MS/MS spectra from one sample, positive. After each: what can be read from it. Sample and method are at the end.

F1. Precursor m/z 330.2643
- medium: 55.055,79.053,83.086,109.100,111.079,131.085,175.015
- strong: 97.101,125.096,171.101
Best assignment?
Likely formula C18H32O4 ([M+NH4]+, ion C18H36NO4+).
Peaks: 55.055 C4H7+ | 79.053 C6H7+ | 83.086 C6H11+ | 97.101 C7H13+ | 109.100 C8H13+ | 125.096 C8H13O+ | 131.085 C10H11+ (loss of C8H25NO4) | 171.101 C9H15O3+ (loss of C9H21NO)
Structure candidates for C18H32O4 [M+NH4]+, most likely first: 21% 9-[(Z)-non-2-enoxy]-9-oxononanoic acid, CCCCCCC=CCOC(=O)CCCCCCCC(=O)O | 6% 1,6-dioxacycloicosane-7,20-dione, O=C1CCCCCCCCCCCCC(=O)OCCCCO1 | 73% not listed

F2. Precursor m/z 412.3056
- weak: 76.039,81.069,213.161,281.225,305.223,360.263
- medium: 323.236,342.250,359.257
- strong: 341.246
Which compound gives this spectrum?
Tentatively Norcholic acid, CC(CC(=O)O)C1CCC2C3C(O)CC4CC(O)CCC4(C)C3CC(O)C12C (C23H38O5, [M+NH4]+).
Peaks: 323.236 C23H31O+ (loss of H11NO4) | 341.246 C23H33O2+ (loss of H9NO3) | 359.257 C23H35O3+ (loss of 2 H2O + NH3)
Structure candidates for C23H38O5 [M+NH4]+, most likely first: 52% Norcholic acid, CC(CC(=O)O)C1CCC2C3C(O)CC4CC(O)CCC4(C)C3CC(O)C12C | 8% CC(CCC(=O)O)C1CCC2C1C(O)CC1C2C(O)CC2CC(O)CCC21C | 5% CC(CCC(=O)O)C1CCC2C3C(O)CC4CC(O)CCC4C3CC(O)C12C | 4% Noravicholic acid, CC(CC(=O)O)C1C(O)CC2C3C(O)CC4CC(O)CCC4(C)C3CCC21C | 4% CC(CCC(=O)O)C1C(O)CC2C1CCC1C2C(O)CC2CC(O)CCC21C | 27% not listed

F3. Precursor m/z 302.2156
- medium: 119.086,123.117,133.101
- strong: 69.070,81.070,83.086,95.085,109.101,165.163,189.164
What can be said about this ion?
Ion formula probably C16H32NO2S+.
Peaks: 69.070 C5H9+ | 81.070 C6H9+ | 83.086 C6H11+ | 95.085 C7H11+ | 109.101 C8H13+ (loss of C8H19NO2S) | 119.086 C9H11+ (loss of C7H21NO2S) | 123.117 C9H15+ (loss of C7H17NO2S) | 133.101 C10H13+ (loss of C6H19NO2S) | 165.163 C12H21+ (loss of C4H11NO2S) | 189.164 C14H21+ (loss of C2H11NO2S)

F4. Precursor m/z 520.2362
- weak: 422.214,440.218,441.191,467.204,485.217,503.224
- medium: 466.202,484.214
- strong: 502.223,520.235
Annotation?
Neutral losses: 2 H2O to 484.214, 3 H2O to 466.202.

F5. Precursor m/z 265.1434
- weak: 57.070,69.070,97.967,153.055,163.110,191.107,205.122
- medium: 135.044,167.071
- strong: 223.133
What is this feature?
Likely formula C15H20O4 ([M+H]+, ion C15H21O4+).
Peaks: 57.070 C4H9+ | 135.044 C8H7O2+ (loss of C7H14O2) | 153.055 C8H9O3+ (loss of C7H12O) | 167.071 C9H11O3+ (loss of C6H10O) | 223.133 C13H19O3+ (loss of C2H2O)

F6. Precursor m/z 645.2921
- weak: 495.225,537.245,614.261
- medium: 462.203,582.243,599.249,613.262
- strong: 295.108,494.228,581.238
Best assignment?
Ion formula probably C35H41N4O8+.
Peaks: 295.108 C17H15N2O3+ | 462.203 C26H28N3O5+ (loss of C9H13NO3) | 494.228 C27H32N3O6+ (loss of C8H9NO2) | 581.238 C33H33N4O6+ (loss of C2H8O2) | 599.249 C33H35N4O7+ (loss of C2H6O)

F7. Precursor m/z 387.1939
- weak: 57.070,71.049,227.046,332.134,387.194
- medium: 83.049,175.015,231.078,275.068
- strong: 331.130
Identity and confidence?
Formula candidates: C19H32O6P+ 0.56; C24H28NaO3+ 0.09. If C19H32O6P+: peaks explained: 331.130 C15H24O6P+, 275.068 C11H16O6P+, 231.078 C10H16O4P+, 227.046 C10H12O4P+, 175.015 C6H8O4P+, 83.049 C5H7O+, 71.049 C4H7O+, 57.070 C4H9+. Neutral losses: C4H8 to 331.130.

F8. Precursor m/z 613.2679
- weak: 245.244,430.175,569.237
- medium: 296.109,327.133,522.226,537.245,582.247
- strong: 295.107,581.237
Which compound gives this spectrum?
Likely formula C34H36N4O7 ([M+H]+, ion C34H37N4O7+).
Peaks: 295.107 C17H15N2O3+ | 327.133 C18H19N2O4+ | 430.175 C25H24N3O4+ (loss of C9H13NO3) | 522.226 C33H32NO5+ (loss of CH5N3O2) | 581.237 C33H33N4O6+ (loss of CH4O) | 582.247 C33H34N4O6+•

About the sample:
Species: Homo sapiens
MS platform: 6545 Q-TOF LC/MS
Sample metadata: dose: 15 uL injection
Dataset: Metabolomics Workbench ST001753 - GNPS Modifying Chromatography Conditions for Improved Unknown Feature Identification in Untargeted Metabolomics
